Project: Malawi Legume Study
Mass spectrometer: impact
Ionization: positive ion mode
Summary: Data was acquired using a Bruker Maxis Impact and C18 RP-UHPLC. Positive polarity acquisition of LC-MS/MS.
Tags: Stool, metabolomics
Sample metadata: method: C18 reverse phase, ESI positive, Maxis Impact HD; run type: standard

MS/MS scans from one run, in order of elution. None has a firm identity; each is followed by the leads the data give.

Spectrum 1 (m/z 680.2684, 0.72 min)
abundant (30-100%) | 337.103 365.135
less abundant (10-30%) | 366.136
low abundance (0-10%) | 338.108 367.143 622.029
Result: Formula candidates: C36H42NO12+, score 0.11. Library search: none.

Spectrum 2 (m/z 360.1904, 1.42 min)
abundant (30-100%) | 163.074
less abundant (10-30%) | 105.033 [C7H5O+] 149.061 [C9H9O2+] 164.079
low abundance (0-10%) | 254.929 272.082
Result: Best ion formula, uncertain: C19H26N3O4+. A better scan would help confirm this.

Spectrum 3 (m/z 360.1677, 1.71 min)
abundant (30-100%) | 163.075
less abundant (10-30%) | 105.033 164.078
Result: No confident formula. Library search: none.

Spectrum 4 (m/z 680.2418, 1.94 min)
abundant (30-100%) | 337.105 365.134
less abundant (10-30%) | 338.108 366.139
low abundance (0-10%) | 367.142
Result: Formula candidates: C28H42NO18+, score 0.40. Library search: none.

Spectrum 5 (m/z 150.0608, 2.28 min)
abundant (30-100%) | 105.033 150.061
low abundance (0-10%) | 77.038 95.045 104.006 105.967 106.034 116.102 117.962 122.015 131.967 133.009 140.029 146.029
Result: Best ion formula, uncertain: C7H10NaO2+. The selected precursor is its M+1 isotope peak.

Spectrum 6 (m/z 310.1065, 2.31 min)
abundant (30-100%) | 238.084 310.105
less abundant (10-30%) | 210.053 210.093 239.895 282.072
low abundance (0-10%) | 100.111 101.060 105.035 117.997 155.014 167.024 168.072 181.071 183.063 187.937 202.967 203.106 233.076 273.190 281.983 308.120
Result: Best ion formula, uncertain: C18H16NO4+. A better scan would help confirm this.

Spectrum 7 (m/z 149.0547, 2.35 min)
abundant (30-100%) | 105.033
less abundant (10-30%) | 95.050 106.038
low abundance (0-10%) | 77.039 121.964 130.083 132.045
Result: No confident formula. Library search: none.

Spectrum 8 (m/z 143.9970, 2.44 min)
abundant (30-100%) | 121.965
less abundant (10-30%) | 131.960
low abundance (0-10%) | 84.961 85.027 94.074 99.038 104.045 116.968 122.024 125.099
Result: Reads as inorganic or metal-containing ion.

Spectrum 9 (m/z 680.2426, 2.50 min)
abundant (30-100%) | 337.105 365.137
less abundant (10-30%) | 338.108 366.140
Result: Formula candidates: C28H42NO18+, score 0.24. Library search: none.

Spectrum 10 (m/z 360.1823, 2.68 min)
abundant (30-100%) | 163.076 [C10H11O2+]
less abundant (10-30%) | 105.033 [C7H5O+] 164.079
low abundance (0-10%) | 113.130 149.023 149.057 154.978 165.082 215.023 300.902 309.000
Result: Best ion formula, uncertain: C20H26NO5+. A better scan would help confirm this.

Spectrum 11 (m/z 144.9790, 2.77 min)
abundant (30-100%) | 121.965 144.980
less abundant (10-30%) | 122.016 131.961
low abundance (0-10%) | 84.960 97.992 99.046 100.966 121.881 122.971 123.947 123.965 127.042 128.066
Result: Reads as inorganic or metal-containing ion.

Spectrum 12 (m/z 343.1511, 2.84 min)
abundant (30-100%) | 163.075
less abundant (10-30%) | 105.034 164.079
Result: Formula candidates: C15H23N2O7+, score 0.12. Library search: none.

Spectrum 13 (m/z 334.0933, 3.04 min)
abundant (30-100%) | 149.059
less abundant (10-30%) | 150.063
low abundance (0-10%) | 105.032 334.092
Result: No confident formula. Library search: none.

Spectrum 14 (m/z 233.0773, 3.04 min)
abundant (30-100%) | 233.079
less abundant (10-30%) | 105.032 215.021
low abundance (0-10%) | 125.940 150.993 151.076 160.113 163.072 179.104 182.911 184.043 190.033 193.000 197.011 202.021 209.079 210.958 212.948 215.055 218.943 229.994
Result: Best ion formula, uncertain: C11H14NaO4+. This ion alone may not settle the call.

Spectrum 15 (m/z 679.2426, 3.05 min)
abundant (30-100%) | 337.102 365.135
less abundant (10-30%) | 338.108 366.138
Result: Formula candidates: C29H43O18+, score 0.34. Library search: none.
